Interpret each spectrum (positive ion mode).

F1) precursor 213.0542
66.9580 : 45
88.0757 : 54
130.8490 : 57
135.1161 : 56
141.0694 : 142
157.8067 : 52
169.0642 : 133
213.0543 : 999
Tentatively urolithin B, O=c1oc2cc(O)ccc2c2ccccc12 (C13H8O3, [M+H]+). The call may need more than this one scan. Observed at 7.0 min.
Annotated peaks: 141.0694 C11H9+ loss of C2O3; 169.0642 C12H9O+ loss of CO2; 213.0543 C13H9O3+ (precursor)
Ranked candidates for C13H8O3 [M+H]+: urolithin B, O=c1oc2cc(O)ccc2c2ccccc12 59%; other 41%

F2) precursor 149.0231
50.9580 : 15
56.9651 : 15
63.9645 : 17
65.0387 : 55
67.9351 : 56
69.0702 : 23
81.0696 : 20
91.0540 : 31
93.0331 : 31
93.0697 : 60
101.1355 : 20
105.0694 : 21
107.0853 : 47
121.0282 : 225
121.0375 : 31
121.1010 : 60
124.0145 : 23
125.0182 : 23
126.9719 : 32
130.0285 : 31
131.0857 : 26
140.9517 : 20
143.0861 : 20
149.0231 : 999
Composition C8H5O3+; not identified further. Observed at 6.7 min.

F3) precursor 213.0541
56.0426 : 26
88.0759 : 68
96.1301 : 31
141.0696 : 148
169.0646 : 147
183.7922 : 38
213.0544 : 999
Tentatively urolithin B, O=c1oc2cc(O)ccc2c2ccccc12 (C13H8O3, [M+H]+). The call may need more than this one scan. Observed at 6.4 min.
Annotated peaks: 141.0696 C11H9+ loss of C2O3; 169.0646 C12H9O+ loss of CO2; 213.0544 C13H9O3+ (precursor)
Ranked candidates for C13H8O3 [M+H]+: urolithin B, O=c1oc2cc(O)ccc2c2ccccc12 57%; other 43%

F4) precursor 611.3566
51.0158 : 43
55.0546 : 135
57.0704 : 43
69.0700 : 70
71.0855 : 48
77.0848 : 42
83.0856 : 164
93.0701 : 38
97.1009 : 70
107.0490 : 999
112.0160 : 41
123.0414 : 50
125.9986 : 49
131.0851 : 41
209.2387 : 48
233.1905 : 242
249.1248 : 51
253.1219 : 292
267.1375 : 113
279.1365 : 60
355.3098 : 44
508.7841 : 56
Ion formula probably C36H51O8+. Observed at 7.3 min.
Annotated peaks: 55.0546 C4H7+; 57.0704 C4H9+; 69.0700 C5H9+; 71.0855 C5H11+; 83.0856 C6H11+; 97.1009 C7H13+; 107.0490 C7H7O+; 131.0851 C10H11+; 233.1905 C16H25O+; 253.1219 C17H17O2+; 267.1375 C18H19O2+

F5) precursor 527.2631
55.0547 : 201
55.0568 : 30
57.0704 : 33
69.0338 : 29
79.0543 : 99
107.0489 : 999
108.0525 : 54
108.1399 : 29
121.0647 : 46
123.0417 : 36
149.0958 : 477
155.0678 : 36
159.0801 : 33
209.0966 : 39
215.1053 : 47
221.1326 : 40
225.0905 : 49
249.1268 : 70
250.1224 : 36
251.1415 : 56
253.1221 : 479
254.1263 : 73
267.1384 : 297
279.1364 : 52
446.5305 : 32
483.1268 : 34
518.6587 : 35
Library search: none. No formula scored well. Fragments with one fitting formula: 149.0958 C10H13O+, 107.0489 C7H7O+, 79.0543 C6H7+, 55.0547 C4H7+. Observed at 6.9 min.

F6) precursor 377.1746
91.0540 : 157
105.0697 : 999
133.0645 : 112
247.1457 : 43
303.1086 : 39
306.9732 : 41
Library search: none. Ranked ion formulas (unconfirmed): C24H25O4+ (score 0.77, explains 74%). If right, neutral C24H24O4, [M+H]+. If C24H25O4+: main product ions: 133.0645 C9H9O+, 105.0697 C8H9+, 91.0540 C7H7+. Observed at 6.1 min.

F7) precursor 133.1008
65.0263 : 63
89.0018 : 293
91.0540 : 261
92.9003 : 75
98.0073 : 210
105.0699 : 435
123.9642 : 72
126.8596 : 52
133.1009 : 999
Composition C10H13+; not identified further. Observed at 6.5 min.

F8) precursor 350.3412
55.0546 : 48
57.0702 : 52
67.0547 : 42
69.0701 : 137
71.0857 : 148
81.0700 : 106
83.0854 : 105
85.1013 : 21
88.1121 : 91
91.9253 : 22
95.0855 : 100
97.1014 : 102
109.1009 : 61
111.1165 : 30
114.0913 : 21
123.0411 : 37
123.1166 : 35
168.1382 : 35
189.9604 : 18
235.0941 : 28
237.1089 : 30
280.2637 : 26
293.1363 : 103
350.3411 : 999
C23H44NO+; most likely C23H43NO as [M+H]+. No structure assigned. Observed at 8.7 min.
Annotated peaks: 55.0546 C4H7+; 57.0702 C4H9+; 67.0547 C5H7+; 69.0701 C5H9+; 71.0857 C5H11+; 81.0700 C6H9+; 83.0854 C6H11+; 85.1013 C6H13+; 88.1121 C5H14N+; 95.0855 C7H11+; 97.1014 C7H13+; 109.1009 C8H13+; 111.1165 C8H15+; 114.0913 C6H12NO+; 123.1166 C9H15+; 168.1382 C10H18NO+ loss of C13H26; 280.2637 C18H34NO+ loss of C5H10; 350.3411 C23H44NO+ (precursor)

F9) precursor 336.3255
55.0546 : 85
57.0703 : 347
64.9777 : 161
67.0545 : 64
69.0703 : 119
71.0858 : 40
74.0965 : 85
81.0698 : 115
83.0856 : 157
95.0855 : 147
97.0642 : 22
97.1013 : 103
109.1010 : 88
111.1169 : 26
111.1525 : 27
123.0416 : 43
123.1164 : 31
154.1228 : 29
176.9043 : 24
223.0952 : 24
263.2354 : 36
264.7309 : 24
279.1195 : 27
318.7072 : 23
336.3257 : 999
Likely the lipid FA 18:2 amide of isobutylamine (C22H41NO, [M+H]+). Observed at 8.5 min.
Annotated peaks: 55.0546 C4H7+; 57.0703 C4H9+; 67.0545 C5H7+; 69.0703 C5H9+; 71.0858 C5H11+; 74.0965 C4H12N+; 81.0698 C6H9+; 83.0856 C6H11+; 95.0855 C7H11+; 97.0642 C6H9O+; 97.1013 C7H13+; 109.1010 C8H13+; 111.1169 C8H15+; 123.1164 C9H15+; 154.1228 C9H16NO+ loss of C13H26; 336.3257 C22H42NO+ (precursor)

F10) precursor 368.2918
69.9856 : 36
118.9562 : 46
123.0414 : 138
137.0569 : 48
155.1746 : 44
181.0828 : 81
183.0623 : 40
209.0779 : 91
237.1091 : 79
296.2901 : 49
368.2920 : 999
Composition C23H39NNaO+; not identified further. This ion alone may not settle the call. Observed at 7.9 min.

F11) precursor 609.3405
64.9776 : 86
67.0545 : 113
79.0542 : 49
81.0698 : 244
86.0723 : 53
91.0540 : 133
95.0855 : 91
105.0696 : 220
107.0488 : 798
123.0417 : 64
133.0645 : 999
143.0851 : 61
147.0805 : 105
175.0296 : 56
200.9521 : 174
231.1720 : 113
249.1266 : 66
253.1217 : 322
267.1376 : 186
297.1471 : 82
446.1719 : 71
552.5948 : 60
Ion formula probably C36H49O8+. Observed at 7.0 min.
Annotated peaks: 67.0545 C5H7+; 79.0542 C6H7+; 81.0698 C6H9+; 91.0540 C7H7+; 95.0855 C7H11+; 105.0696 C8H9+; 107.0488 C7H7O+; 133.0645 C9H9O+; 143.0851 C11H11+; 147.0805 C10H11O+; 249.1266 C18H17O+; 253.1217 C17H17O2+; 267.1376 C18H19O2+

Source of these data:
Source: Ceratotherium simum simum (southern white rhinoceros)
Acquired on: Q Exactive
Sex: male
Extract: methanol-water (1:1)
Material: feces
Health: healthy
Method: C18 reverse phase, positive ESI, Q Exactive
Title: SD Zoo - Rhino fecal samples 2019
